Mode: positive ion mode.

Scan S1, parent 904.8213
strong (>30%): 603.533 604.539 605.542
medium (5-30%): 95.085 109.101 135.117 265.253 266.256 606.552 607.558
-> Ion formula probably C57H108NO6+. The selected precursor is its M+2 isotope peak. tR 1680 s.

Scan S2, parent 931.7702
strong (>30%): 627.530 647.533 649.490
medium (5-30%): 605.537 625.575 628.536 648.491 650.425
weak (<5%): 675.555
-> The ion is C59H104NaO6+. A better scan would help confirm this. tR 1675 s.

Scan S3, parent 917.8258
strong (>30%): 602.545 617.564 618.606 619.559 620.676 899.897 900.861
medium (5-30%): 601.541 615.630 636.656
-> Ion formula probably C57H109N2O6+. A better scan would help confirm this. tR 1681 s.

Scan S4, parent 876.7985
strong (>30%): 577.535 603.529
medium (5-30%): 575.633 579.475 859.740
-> Ion formula probably C55H106NO6+. A better scan would help confirm this. tR 1684 s.

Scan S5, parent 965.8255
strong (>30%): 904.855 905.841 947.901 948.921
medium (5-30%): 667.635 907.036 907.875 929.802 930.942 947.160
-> Ion formula probably C61H109N2O6+. This ion alone may not settle the call. tR 1643 s.

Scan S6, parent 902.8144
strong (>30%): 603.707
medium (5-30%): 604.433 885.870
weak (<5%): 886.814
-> The ion is C57H108NO6+. A better scan would help confirm this. tR 1678 s.

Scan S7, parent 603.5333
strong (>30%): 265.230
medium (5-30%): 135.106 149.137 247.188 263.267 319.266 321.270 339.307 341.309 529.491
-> Ion formula probably C39H71O4+. A better scan would help confirm this. Much of the strong signal is not assigned to this ion. tR 1683 s.

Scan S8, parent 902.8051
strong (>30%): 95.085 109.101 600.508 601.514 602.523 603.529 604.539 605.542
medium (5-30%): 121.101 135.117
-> The ion is C57H106NO6+. The selected precursor is its M+2 isotope peak. tR 1661 s.

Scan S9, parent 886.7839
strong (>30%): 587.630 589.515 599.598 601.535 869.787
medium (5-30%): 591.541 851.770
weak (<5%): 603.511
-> The ion is C56H104NO6+. tR 1640 s.

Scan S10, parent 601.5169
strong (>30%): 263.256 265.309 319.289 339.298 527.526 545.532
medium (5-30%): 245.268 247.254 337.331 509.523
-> Ion formula probably C39H69O4+. A better scan would help confirm this. Much of the strong signal is not assigned to this ion. tR 1654 s.

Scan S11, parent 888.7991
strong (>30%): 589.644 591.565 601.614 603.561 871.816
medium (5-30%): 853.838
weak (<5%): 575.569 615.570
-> Ion formula probably C56H106NO6+. tR 1663 s.

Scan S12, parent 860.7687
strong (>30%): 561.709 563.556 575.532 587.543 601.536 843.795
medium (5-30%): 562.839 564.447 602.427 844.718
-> The ion is C54H102NO6+. tR 1638 s.

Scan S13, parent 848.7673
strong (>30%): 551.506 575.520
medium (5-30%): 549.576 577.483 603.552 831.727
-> The ion is C53H102NO6+. A better scan would help confirm this. tR 1657 s.

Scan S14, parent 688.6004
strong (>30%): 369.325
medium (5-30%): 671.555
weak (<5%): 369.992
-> Ion formula probably C47H78NO2+. A better scan would help confirm this. Much of the strong signal is not assigned to this ion. tR 1650 s.

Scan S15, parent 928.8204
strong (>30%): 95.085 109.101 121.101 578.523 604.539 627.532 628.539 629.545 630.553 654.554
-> The ion is C59H108NO6+. Likely class: Glycerolipids. The selected precursor is its M+2 isotope peak. Estimated probability 0.92. tR 1664 s.

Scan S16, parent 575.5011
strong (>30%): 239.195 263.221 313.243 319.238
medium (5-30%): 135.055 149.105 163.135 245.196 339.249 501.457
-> Ion formula probably C37H67O4+. A better scan would help confirm this. Much of the strong signal is not assigned to this ion. tR 1655 s.

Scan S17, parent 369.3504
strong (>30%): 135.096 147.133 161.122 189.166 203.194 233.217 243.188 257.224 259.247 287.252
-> The ion is C27H45+. A better scan would help confirm this. Much of the strong signal is not assigned to this ion. tR 1650 s.

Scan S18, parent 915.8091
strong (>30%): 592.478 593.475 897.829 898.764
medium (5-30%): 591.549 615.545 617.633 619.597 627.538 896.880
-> Ion formula probably C57H107N2O6+. This ion alone may not settle the call. tR 1653 s.

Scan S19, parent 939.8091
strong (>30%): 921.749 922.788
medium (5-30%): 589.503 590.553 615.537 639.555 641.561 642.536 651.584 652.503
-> Ion formula probably C59H107N2O6+. This ion alone may not settle the call. Estimated probability 0.85. tR 1646 s.

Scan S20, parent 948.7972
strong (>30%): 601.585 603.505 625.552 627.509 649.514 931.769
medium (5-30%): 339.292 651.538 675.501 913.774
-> Ion formula probably C61H106NO6+. tR 1635 s.

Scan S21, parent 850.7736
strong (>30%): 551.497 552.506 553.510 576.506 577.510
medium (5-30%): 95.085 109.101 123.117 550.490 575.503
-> The ion is C53H102NO6+. The selected precursor is its M+2 isotope peak. tR 1654 s.

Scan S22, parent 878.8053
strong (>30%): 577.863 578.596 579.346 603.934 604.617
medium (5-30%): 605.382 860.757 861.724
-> Ion formula probably C55H106NO6+. The selected precursor is its M+2 isotope peak. tR 1678 s.

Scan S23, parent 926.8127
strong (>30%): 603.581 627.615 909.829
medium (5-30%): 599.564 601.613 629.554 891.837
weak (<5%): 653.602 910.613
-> Ion formula probably C59H108NO6+. tR 1659 s.

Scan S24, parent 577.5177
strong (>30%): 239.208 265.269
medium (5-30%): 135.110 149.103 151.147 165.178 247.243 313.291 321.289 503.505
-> The ion is C37H69O4+. A better scan would help confirm this. tR 1682 s.

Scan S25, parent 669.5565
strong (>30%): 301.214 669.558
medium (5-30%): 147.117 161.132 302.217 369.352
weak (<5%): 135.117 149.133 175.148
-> A weak lead: CE 18:3, C45H74O2, [M+Na]+. Estimated probability 0.55. tR 1669 s.

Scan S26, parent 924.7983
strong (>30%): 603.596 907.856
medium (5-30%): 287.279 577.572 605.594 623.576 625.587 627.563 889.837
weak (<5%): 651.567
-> Ion formula probably C59H106NO6+. Estimated probability 0.60. tR 1652 s.

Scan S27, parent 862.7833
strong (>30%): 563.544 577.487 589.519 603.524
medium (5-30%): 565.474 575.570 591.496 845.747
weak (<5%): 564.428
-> The ion is C54H104NO6+. tR 1664 s.

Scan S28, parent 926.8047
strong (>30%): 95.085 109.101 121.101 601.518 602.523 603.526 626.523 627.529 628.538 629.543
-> The ion is C59H106NO6+. Likely class: Glycerolipids. The selected precursor is its M+2 isotope peak. Estimated probability 0.91. tR 1635 s.

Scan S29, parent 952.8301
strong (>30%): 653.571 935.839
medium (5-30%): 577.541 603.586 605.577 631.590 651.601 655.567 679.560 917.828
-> The ion is C61H110NO6+. tR 1672 s.

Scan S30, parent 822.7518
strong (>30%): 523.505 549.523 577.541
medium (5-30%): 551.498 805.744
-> Ion formula probably C51H100NO6+. A better scan would help confirm this. Estimated probability 0.79. tR 1651 s.

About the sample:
Organism or sample type: Homo sapiens
Preparation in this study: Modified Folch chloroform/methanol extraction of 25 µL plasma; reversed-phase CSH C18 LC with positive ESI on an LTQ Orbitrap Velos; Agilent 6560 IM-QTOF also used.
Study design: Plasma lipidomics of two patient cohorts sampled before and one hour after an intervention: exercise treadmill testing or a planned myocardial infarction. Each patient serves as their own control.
Sample: method: LC-MS positive mode, Orbitrap Velos, CSH column; material: plasma; extract: modified Folch chloroform/methanol
Study: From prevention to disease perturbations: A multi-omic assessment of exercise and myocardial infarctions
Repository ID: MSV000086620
